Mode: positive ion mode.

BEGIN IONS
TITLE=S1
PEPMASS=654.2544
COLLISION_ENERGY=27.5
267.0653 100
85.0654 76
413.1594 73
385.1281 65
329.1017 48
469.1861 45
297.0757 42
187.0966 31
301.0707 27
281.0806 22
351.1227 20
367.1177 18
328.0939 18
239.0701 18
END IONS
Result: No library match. Ranked ion formulas (unconfirmed): C34H40NO12+ (97% of fragment height). Assuming C34H40NO12+: fragment formulas: 469.1861 C26H29O8+, 413.1594 C23H25O7+, 385.1281 C21H21O7+, 367.1177 C21H19O6+, 351.1227 C21H19O5+, 329.1017 C18H17O6+, 301.0707 C16H13O6+, 297.0757 C17H13O5+, 281.0806 C17H13O4+, 267.0653 C16H11O4+, 239.0701 C15H11O3+, 187.0966 C9H15O4+, 85.0654 C5H9O+.

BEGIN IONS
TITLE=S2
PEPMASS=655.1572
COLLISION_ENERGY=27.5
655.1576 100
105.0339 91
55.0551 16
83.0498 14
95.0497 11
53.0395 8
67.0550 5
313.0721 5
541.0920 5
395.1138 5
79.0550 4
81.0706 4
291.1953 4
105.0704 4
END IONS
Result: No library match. Ranked ion formulas (unconfirmed): C22H31N4O19+ (68% of fragment height). By mass alone: 95.0497 C6H7O+.

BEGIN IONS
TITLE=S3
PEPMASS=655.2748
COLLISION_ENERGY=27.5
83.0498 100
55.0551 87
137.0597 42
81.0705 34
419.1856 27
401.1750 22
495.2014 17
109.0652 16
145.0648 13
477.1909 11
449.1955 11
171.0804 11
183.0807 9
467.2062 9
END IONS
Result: Best ion formula, uncertain: C35H43O12+.
Peak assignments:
- m/z 55.0551 C4H7+
- m/z 81.0705 C6H9+
- m/z 83.0498 C5H7O+
- m/z 109.0652 C7H9O+
- m/z 137.0597 C8H9O2+
- m/z 145.0648 C10H9O+
- m/z 171.0804 C12H11O+
- m/z 183.0807 C13H11O+
- m/z 401.1750 C26H25O4+
- m/z 419.1856 C26H27O5+
- m/z 449.1955 C27H29O6+
- m/z 467.2062 C27H31O7+
- m/z 477.1909 C28H29O7+
- m/z 495.2014 C28H31O8+

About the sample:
Study organism: Schisandra chinensis
MS platform: Q Exactive
Dataset: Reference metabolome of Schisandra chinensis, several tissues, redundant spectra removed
